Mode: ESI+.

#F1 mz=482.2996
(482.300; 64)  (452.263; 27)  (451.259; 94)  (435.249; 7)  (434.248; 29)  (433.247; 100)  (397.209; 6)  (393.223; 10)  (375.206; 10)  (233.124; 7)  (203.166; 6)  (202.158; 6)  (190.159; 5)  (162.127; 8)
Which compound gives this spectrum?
Best ion formula, uncertain: C28H40N3O4+. Observed at 239 s.

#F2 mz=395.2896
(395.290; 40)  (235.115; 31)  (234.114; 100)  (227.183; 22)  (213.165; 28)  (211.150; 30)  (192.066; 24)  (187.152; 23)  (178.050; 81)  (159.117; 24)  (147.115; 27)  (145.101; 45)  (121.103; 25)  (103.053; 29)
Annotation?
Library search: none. No formula scored well. Low-mass fragments fit 159.117 C12H15+, 145.101 C11H13+. Observed at 240 s.

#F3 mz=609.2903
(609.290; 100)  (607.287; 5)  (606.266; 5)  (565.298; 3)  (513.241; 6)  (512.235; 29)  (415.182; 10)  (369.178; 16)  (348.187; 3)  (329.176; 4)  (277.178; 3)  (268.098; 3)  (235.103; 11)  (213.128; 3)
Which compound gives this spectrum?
C30H42N4NaO8+; most likely C30H42N4O8 as [M+Na]+. No structure assigned. This scan alone may not settle the call. (p = 0.72). Observed at 241 s.
Assigned peaks: 213.128 C15H17O+; 235.103 C7H15N4O5+; 268.098 C16H14NO3+; 277.178 C15H26NaO3+; 415.182 C17H27N4O8+; 609.290 precursor

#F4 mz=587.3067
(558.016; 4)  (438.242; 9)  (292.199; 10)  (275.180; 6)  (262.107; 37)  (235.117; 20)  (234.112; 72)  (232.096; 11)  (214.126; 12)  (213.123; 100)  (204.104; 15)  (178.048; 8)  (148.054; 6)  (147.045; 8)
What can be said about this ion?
C30H43N4O8+; most likely C30H42N4O8 as [M+H]+. No structure assigned. This ion alone may not settle the call. (p = 0.72). Observed at 242 s.
Assigned peaks: 147.045 C9H7O2+; 213.123 C10H17N2O3+; 232.096 C13H14NO3+; 234.112 C13H16NO3+; 262.107 C12H14N4O3+•; 275.180 C21H23+

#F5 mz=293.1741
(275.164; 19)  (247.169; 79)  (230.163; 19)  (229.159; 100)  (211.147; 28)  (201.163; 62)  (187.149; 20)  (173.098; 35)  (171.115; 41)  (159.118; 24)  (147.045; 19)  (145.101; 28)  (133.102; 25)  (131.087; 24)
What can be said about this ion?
C17H25O4+; most likely C17H24O4 as [M+H]+. No structure assigned. Observed at 244 s.

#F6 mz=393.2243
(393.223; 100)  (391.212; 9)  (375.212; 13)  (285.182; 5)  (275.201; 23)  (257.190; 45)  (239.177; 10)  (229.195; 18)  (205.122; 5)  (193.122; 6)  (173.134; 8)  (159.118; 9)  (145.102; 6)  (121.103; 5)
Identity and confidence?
C20H34NaO6+; most likely C20H34O6 as [M+Na]+. No structure assigned. (p = 0.77). Observed at 246 s.
Possible structures for C20H34O6 [M+Na]+ (probability): grayanotoxin III, CC1(O)CC23CC(O)C4(O)C(CC(O)C4(C)C)C(C)(O)C2CCC1C3O (0.18); CC1(O)CC23CC1CCC2C(C)(O)C1CC(O)C(C)(C)C1(O)C(O)C3O (0.04); CC1(O)C2CCC3(O)CC2(CC(O)C2(O)C1CC(O)C2(C)C)CC3(C)O (0.04); CC1CCC2C(C)(CO)C(O)CCC2(C)C12CCC(CO)(CC(=O)O)O2 (0.03); not listed (0.71)
Assigned peaks: 145.102 C11H13+; 159.118 C12H15+; 193.122 C12H17O2+; 205.122 C13H17O2+; 229.195 C17H25+; 257.190 C18H25O+; 275.201 C18H27O2+; 285.182 C17H26NaO2+; 393.223 precursor

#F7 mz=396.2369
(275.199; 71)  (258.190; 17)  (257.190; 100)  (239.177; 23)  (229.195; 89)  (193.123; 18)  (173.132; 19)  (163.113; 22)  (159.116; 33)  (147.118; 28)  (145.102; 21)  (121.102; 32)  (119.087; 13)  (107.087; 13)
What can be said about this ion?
Best ion formula, uncertain: C21H34NO6+. (p = 0.85). Observed at 247 s.
Assigned peaks: 121.102 C9H13+; 145.102 C11H13+; 147.118 C11H15+; 159.116 C12H15+; 193.123 C12H17O2+; 229.195 C17H25+; 257.190 C18H25O+

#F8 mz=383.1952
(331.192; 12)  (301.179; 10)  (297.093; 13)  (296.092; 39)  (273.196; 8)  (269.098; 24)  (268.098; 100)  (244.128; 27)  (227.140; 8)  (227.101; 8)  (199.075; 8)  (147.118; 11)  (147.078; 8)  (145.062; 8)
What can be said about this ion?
C22H27N2O4+; most likely C22H26N2O4 as [M+H]+. No structure assigned. This scan alone may not settle the call. (p = 0.75). Observed at 248 s.
Assigned peaks: 147.118 C11H15+; 199.075 C13H11O2+; 227.140 C11H19N2O3+; 268.098 C16H14NO3+; 296.092 C17H14NO4+

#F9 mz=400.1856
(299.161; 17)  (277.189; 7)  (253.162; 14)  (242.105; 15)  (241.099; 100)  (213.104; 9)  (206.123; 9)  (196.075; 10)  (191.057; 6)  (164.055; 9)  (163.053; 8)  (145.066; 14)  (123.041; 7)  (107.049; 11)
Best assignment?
Best ion formula, uncertain: C21H26N3O5+. Observed at 250 s.

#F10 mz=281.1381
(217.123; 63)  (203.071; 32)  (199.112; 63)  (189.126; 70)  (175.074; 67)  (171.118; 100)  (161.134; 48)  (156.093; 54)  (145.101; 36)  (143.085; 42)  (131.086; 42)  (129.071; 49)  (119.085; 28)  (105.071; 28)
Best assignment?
C15H21O5+; most likely C15H20O5 as [M+H]+. No structure assigned. Observed at 251 s.

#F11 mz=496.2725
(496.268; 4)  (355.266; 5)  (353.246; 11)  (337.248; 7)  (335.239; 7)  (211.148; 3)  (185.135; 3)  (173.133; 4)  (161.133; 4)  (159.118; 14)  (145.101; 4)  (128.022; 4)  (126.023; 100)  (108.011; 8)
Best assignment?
Best ion formula, uncertain: C26H42NO6S+. Class: Steroids and steroid derivatives. (p = 0.83). Observed at 255 s.
Assigned peaks: 108.011 C2H6NO2S+; 126.023 C2H8NO3S+; 145.101 C11H13+; 496.268 precursor

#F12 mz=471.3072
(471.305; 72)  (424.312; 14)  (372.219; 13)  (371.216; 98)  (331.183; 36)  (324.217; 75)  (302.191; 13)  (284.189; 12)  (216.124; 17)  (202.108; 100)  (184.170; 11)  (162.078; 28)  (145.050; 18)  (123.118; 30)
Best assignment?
Best ion formula, uncertain: C24H43N2O7+. (p = 0.78). Observed at 256 s.
Assigned peaks: 123.118 C9H15+; 145.050 C6H9O4+; 184.170 C11H22NO+; 202.108 C9H16NO4+; 216.124 C10H18NO4+; 324.217 C18H30NO4+; 471.305 precursor

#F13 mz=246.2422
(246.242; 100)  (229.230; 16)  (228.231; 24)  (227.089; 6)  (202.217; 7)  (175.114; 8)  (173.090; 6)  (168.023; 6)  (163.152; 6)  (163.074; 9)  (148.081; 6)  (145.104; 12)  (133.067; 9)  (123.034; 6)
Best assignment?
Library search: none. No formula scored well. Precursor loses H2O to 228.231. Observed at 257 s.

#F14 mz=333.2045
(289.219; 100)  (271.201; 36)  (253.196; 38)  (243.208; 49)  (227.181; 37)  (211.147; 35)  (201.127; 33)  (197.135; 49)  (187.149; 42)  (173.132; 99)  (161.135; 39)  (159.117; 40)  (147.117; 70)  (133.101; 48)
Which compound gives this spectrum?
Best ion formula, uncertain: C20H29O4+. Observed at 259 s.

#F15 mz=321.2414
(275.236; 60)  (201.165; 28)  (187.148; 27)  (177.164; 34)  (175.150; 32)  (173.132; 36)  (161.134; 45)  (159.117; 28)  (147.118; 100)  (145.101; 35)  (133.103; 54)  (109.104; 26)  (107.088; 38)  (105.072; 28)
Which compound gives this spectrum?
Ion formula C20H33O3+; adduct and structure open. This scan alone may not settle the call. Observed at 265 s.

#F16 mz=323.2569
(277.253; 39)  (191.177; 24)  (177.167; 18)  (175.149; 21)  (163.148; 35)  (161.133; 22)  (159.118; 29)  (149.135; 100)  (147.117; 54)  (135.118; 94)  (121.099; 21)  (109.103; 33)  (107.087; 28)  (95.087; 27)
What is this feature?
Ion formula C20H35O3+; adduct and structure open. (p = 1.00). Observed at 266 s.
Assigned peaks: 135.118 C10H15+; 147.117 C11H15+; 159.118 C12H15+; 161.133 C12H17+; 163.148 C12H19+; 175.149 C13H19+; 277.253 C19H33O+

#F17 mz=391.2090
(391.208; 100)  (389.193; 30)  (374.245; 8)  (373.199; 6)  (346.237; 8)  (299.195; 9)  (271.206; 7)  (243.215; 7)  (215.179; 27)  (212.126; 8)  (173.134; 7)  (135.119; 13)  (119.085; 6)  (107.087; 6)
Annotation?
Best ion formula, uncertain: C20H32NaO6+. Observed at 266 s.

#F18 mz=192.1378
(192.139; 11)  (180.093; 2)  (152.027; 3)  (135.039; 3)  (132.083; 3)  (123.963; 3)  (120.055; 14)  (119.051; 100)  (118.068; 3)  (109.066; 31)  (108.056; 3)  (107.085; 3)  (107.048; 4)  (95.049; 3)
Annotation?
Ion formula C12H18NO+; adduct and structure open. This scan alone may not settle the call. Much of the strong signal is not assigned to this ion. Observed at 267 s.

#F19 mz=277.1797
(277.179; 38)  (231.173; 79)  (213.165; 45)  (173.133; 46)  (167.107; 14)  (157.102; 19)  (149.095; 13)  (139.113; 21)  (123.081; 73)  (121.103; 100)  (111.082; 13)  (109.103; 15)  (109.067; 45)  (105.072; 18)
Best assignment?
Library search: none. No formula scored well. Precursor loses CH2O2 + H2O to 213.165. Low-mass fragments fit 173.133 C13H17+, 167.107 C10H15O2+, 157.102 C12H13+, 123.081 C8H11O+. Observed at 270 s.

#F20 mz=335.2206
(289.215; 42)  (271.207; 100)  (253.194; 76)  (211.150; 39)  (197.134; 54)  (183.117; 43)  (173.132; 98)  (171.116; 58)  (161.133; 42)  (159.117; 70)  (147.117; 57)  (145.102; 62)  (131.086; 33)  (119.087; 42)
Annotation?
C20H31O4+; most likely C20H30O4 as [M+H]+. No structure assigned. (p = 0.85). Observed at 271 s.
Assigned peaks: 131.086 C10H11+; 147.117 C11H15+; 159.117 C12H15+; 161.133 C12H17+; 171.116 C13H15+; 173.132 C13H17+; 183.117 C14H15+; 271.207 C19H27O+

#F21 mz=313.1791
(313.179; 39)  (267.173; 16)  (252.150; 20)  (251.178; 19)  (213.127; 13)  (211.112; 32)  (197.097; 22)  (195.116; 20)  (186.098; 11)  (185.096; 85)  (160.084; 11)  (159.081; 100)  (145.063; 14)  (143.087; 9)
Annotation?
C20H25O3+; most likely C20H24O3 as [M+H]+. No structure assigned. (p = 0.76). Observed at 274 s.
Possible structures (probability): C=C(C)c1ccc2c(c1)C(=O)CC1C(C)(C(=O)O)CCCC21C as [M+H]+ (in silico) (0.09); 15-Hydroxy-7-oxodehydroabietic acid, CC(C)(O)c1ccc2c(c1)C(=O)CC1C(C)(C(=O)O)CCCC21C as [M+H-H2O]+ (0.08); not listed (0.83)
Assigned peaks: 159.081 C11H11O+; 185.096 C13H13O+; 197.097 C14H13O+; 211.112 C15H15O+; 252.150 C18H20O+•; 313.179 precursor

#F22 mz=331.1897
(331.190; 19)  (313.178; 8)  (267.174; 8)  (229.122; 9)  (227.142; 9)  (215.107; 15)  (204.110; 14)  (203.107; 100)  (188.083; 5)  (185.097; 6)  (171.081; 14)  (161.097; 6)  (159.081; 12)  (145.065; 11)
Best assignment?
Tentatively 15-Hydroxy-7-oxodehydroabietic acid, CC(C)(O)c1ccc2c(c1)C(=O)CC1C(C)(C(=O)O)CCCC21C (C20H26O4, [M+H]+). Class: Prenol lipids. (p = 0.60). Observed at 274 s.
Possible structures for C20H26O4 [M+H]+ (probability): 15-Hydroxy-7-oxodehydroabietic acid, CC(C)(O)c1ccc2c(c1)C(=O)CC1C(C)(C(=O)O)CCCC21C (0.60); not listed (0.40)
Assigned peaks: 145.065 C10H9O+; 159.081 C11H11O+; 161.097 C11H13O+; 171.081 C12H11O+; 185.097 C13H13O+; 203.107 C13H15O2+; 215.107 C14H15O2+; 229.122 C15H17O2+; 267.174 C19H23O+; 331.190 precursor

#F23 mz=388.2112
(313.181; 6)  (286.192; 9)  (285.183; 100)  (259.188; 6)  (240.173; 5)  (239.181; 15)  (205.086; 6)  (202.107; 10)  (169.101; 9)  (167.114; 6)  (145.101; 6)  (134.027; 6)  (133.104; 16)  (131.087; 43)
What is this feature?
C22H30NO5+; most likely C22H29NO5 as [M+H]+. No structure assigned. Observed at 275 s.

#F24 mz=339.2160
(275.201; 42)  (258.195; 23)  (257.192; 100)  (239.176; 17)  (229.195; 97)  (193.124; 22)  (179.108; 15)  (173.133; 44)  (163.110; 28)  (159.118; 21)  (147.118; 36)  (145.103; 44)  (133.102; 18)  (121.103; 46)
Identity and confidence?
Ion formula C19H31O5+; adduct and structure open. This scan alone may not settle the call. Observed at 276 s.

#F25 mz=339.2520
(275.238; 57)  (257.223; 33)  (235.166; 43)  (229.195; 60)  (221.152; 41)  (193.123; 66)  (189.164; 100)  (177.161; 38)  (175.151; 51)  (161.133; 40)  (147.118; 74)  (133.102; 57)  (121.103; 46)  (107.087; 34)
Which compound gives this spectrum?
Ion formula C20H35O4+; adduct and structure open. This ion alone may not settle the call. Observed at 277 s.

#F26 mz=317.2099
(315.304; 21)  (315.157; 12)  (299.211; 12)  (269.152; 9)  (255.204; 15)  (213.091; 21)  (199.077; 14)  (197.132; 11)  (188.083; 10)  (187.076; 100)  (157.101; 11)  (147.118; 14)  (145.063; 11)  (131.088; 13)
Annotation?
Ion formula C20H29O3+; adduct and structure open. This scan alone may not settle the call. Observed at 278 s.

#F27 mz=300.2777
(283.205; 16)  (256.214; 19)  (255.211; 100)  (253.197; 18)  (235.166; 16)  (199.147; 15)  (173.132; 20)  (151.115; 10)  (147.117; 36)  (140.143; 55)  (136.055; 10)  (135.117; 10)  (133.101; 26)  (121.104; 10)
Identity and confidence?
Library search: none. No formula scored well. Observed at 279 s.

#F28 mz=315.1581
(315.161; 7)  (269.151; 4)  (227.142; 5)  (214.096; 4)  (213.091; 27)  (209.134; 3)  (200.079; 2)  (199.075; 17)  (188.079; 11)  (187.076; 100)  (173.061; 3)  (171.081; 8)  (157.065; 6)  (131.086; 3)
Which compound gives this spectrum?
Tentatively CC(=O)c1ccc2c(c1)C(=O)CC1C(C)(C(=O)O)CCCC21C (C19H22O4, [M+H]+). Class: Prenol lipids. (p = 0.60). Observed at 280 s.
Possible structures for C19H22O4 [M+H]+ (probability): CC(=O)c1ccc2c(c1)C(=O)CC1C(C)(C(=O)O)CCCC21C (0.60); not listed (0.40)
Assigned peaks: 157.065 C11H9O+; 171.081 C12H11O+; 187.076 C12H11O2+; 199.075 C13H11O2+; 213.091 C14H13O2+; 315.161 precursor

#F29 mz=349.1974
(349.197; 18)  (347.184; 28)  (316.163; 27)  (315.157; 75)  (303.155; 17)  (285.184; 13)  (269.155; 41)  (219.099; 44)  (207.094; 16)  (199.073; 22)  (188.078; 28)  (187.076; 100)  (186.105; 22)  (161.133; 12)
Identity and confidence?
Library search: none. No formula scored well. Low-mass fragments fit 161.133 C12H17+. Observed at 285 s.

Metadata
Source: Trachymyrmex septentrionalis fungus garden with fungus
Instrument: maXis
Strain: JKS1884
Method: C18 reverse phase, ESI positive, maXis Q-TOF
Material: fungus garden
Extract: dichloromethane-methanol 2:1
Study: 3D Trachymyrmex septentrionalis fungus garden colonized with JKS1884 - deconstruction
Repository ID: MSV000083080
